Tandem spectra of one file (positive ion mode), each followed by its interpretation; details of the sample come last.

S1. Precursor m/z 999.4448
strong (>30%): 791.3855 999.4453 [C49H67N4O18+ precursor]
medium (5-30%): 123.0802 [C8H11O+] 151.0751 [C9H11O2+] 163.1122 [C11H15O+] 175.1121 [C12H15O+] 179.1072 [C11H15O2+] 191.1071 [C12H15O2+] 299.0649 [C15H11N2O5+] 399.1660 400.1701 792.3905 823.4102 [C43H59N4O12+] 824.4167 967.4178 [C48H63N4O17+] 968.4216 [C48H64N4O17+•]
weak (<5%): 101.1063 [C5H13N2+] 135.0809 [C9H11O+] 145.1012 [C11H13+] 147.1160 [C11H15+] 153.0908 [C9H13O2+] 161.0950 [C11H13O+] 173.0959 [C12H13O+] 209.1165 [C12H17O3+] 297.1847 [C20H25O2+] 315.1967 [C23H25N+•] 793.3961 825.4246
Call: Tentatively COC1C=COC2(C)Oc3c(C)c(O)c4c(O)c(c(C=NN5CCN(C)CC5)c(OC5OC(C(=O)O)C(O)C(O)C5O)c4c3C2=O)NC(=O)C(C)=CC=CC(C)C(O)C(C)C(O)C(C)C(OC(C)=O)C1C or a related isomer (C49H66N4O18, [M+H]+). Class: Naphthofurans. RT = 247 s.
Chance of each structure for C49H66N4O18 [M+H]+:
- COC1C=COC2(C)Oc3c(C)c(O)c4c(OC5OC(C(=O)O)C(O)C(O)C5O)c(c(C=NN5CCN(C)CC5)c(O)c4c3C2=O)NC(=O)C(C)=CC=CC(C)C(O)C(C)C(O)C(C)C(OC(C)=O)C1C, p=0.10
- COC1C=COC2(C)Oc3c(C)c(OC4OC(C(=O)O)C(O)C(O)C4O)c4c(O)c(c(C=NN5CCN(C)CC5)c(O)c4c3C2=O)NC(=O)C(C)=CC=CC(C)C(O)C(C)C(O)C(C)C(OC(C)=O)C1C, p=0.04
- COC1C=COC2(C)Oc3c(C)c(O)c4c(O)c(c(C=NN5CCN(C)CC5)c(OC5OC(C(=O)O)C(O)C(O)C5O)c4c3C2=O)NC(=O)C(C)=CC=CC(C)C(O)C(C)C(O)C(C)C(OC(C)=O)C1C, p=0.03
- COC1C=COC2(C)Oc3c(C)c(O)c4c(O)c(c(C=NN5CCN(C)CC5)c(O)c4c3C2=O)NC(=O)C(C)=CC=CC(C)C(O)C(C)C(OC2OC(C(=O)O)C(O)C(O)C2O)C(C)C(OC(C)=O)C1C (in silico), p=0.03
- none of these, p=0.80

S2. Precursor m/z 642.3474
strong (>30%): 133.0888 [C9H11N+•] 337.2535 [C24H33O+] 412.2857 [C26H38NO3+] 430.2941 [C26H40NO4+] 466.3186
medium (5-30%): 89.0582 144.0753 177.1111 [C8H17O4+] 185.1332 199.1468 [C15H19+] 209.1329 [C16H17+] 210.1300 213.1659 215.1828 221.1351 227.1454 227.1784 [C17H23+] 232.1305 243.1575 [C13H23O4+] 254.1381 [C13H20NO4+] 265.1589 [C19H21O+] 320.2497 338.2590 397.3199 413.2928 [C26H39NO3+•] 431.3022 [C26H41NO4+•] 448.3109 449.3072
Call: Tentatively CC(CCC(=O)NCC(=O)O)C1CCC2C3C(O)CC4CC(OC5OC(C(=O)O)C(O)C(O)C5O)CCC4(C)C3CC(O)C12C or a related isomer (C32H51NO12, [M+H]+). Class: Steroids and steroid derivatives. RT = 247 s.
Chance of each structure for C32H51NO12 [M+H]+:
- CC(CCC(=O)NCC(=O)O)C1CCC2C3C(O)CC4CC(OC5OC(C(=O)O)C(O)C(O)C5O)CCC4(C)C3CC(O)C12C, p=0.33
- CC(CCC(=O)NCC(=O)O)C1CCC2C3CCC4CC(OC5OC(C(=O)O)C(O)C(O)C5O)CC(O)C4(C)C3CC(O)C12C, p=0.08
- none of these, p=0.59

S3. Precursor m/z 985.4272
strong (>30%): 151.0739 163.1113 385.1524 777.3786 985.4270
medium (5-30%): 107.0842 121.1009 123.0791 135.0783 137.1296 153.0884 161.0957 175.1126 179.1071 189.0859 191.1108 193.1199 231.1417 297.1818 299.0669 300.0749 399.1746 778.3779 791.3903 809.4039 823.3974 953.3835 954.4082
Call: By mass alone: 163.1113 C11H15O+, 121.1009 C9H13+. RT = 248 s

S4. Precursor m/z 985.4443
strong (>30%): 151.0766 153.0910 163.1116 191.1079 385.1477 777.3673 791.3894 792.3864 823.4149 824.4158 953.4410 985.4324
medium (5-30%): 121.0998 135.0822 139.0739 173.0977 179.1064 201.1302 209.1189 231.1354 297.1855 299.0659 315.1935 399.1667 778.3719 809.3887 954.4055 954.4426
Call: By mass alone: 163.1116 C11H15O+. RT = 249 s

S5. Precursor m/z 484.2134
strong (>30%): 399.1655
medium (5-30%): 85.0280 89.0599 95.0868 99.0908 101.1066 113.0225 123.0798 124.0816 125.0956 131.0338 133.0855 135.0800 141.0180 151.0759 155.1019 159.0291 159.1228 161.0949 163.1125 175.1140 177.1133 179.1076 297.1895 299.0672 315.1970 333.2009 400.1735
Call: By mass alone: 133.0855 C6H13O3+, 113.0225 C5H5O3+, 101.1066 C5H13N2+, 99.0908 C5H11N2+, 89.0599 C4H9O2+, 85.0280 C4H5O2+. RT = 250 s

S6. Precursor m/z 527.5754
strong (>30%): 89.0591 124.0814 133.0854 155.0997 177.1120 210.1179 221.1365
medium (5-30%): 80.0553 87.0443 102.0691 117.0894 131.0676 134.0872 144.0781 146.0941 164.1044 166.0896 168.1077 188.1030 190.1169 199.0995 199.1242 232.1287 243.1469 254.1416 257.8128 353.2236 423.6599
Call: By mass alone: 89.0591 C4H9O2+, 87.0443 C4H7O2+. RT = 253 s

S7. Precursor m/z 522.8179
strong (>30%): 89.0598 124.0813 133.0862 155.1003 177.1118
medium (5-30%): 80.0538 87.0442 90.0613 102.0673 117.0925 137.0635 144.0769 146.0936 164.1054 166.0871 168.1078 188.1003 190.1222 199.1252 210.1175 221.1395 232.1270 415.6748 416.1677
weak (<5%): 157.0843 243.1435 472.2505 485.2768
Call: By mass alone: 133.0862 C6H13O3+, 89.0598 C4H9O2+, 87.0442 C4H7O2+. RT = 253 s

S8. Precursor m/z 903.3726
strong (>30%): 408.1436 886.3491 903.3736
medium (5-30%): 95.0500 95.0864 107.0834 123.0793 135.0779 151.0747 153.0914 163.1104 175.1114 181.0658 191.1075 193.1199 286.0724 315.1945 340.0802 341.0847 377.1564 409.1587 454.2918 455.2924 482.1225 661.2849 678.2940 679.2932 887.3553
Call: By mass alone: 153.0914 C9H13O2+. RT = 254 s

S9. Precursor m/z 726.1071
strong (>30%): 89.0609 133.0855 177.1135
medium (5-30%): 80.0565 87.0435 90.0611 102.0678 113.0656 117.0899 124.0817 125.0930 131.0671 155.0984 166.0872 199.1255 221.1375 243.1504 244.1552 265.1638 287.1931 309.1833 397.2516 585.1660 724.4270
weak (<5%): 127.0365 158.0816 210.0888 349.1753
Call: By mass alone: 133.0855 C6H13O3+, 87.0435 C4H7O2+. RT = 255 s

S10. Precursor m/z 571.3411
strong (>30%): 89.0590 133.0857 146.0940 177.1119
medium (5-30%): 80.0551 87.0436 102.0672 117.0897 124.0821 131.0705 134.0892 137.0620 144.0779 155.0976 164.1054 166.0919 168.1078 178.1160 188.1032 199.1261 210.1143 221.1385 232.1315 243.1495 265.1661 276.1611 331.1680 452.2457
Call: By mass alone: 133.0857 C6H13O3+, 131.0705 C6H11O3+, 89.0590 C4H9O2+, 87.0436 C4H7O2+. RT = 255 s

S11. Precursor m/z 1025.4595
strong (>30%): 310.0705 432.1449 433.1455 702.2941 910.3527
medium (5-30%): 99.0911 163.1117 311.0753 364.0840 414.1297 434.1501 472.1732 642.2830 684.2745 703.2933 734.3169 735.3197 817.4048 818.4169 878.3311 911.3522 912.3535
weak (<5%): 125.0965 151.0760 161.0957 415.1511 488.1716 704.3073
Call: By mass alone: 163.1117 C11H15O+, 99.0911 C5H11N2+. RT = 263 s

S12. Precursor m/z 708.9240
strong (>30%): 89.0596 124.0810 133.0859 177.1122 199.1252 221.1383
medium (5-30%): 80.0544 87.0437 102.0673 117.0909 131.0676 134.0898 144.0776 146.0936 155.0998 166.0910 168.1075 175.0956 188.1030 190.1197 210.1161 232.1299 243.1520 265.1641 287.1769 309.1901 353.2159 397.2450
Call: By mass alone: 133.0859 C6H13O3+, 117.0909 C6H13O2+, 89.0596 C4H9O2+, 87.0437 C4H7O2+. RT = 264 s

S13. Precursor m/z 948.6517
strong (>30%): 412.2848 [C26H38NO3+] 430.2951 [C26H40NO4+] 466.3162 [C26H44NO6+] 488.2985 [C28H42NO6+] 931.6261 [C52H87N2O12+]
medium (5-30%): 319.2419 [C24H31+] 337.2531 [C24H33O+] 338.2569 413.2878 431.2989 448.3064 [C26H42NO5+] 449.3084 467.3207 468.3220 483.3427 [C26H47N2O6+] 484.3469 489.3011 504.2637 [C33H34N3O2+] 932.6287 [C52H88N2O12+•] 933.6287 948.6503 [C52H90N3O12+ precursor]
weak (<5%): 199.1464 213.1633 [C16H21+] 320.2449 414.2925 505.2651 717.9497 718.4475
Call: Tentatively glycocholic acid, CC(CCC(=O)NCC(=O)O)C1CCC2C3C(O)CC4CC(O)CCC4(C)C3CC(O)C12C (C26H43NO6, [2M+NH4]+). Class: Steroids and steroid derivatives. This ion alone may not settle the call. RT = 266 s

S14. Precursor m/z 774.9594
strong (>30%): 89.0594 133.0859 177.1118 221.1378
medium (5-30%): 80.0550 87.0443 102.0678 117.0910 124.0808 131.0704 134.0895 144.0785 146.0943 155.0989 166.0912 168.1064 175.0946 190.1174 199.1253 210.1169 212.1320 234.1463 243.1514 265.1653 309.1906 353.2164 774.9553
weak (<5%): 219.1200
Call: By mass alone: 133.0859 C6H13O3+, 131.0704 C6H11O3+, 117.0910 C6H13O2+, 89.0594 C4H9O2+, 87.0443 C4H7O2+. RT = 268 s

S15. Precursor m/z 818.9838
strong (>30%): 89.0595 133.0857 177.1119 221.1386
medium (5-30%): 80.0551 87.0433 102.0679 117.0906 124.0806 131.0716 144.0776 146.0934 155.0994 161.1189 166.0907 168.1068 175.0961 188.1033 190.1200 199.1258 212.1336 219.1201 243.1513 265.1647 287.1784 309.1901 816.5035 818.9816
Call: By mass alone: 133.0857 C6H13O3+, 89.0595 C4H9O2+, 87.0433 C4H7O2+. RT = 270 s

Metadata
Organism or sample type: Homo sapiens
Mass spectrometer: maXis
Study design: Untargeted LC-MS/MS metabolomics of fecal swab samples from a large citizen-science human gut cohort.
Material: feces
Clinical group: unhealthy (not otherwise specified)
Extract: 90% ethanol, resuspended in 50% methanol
Title: AmericanGut3K dataset
Repository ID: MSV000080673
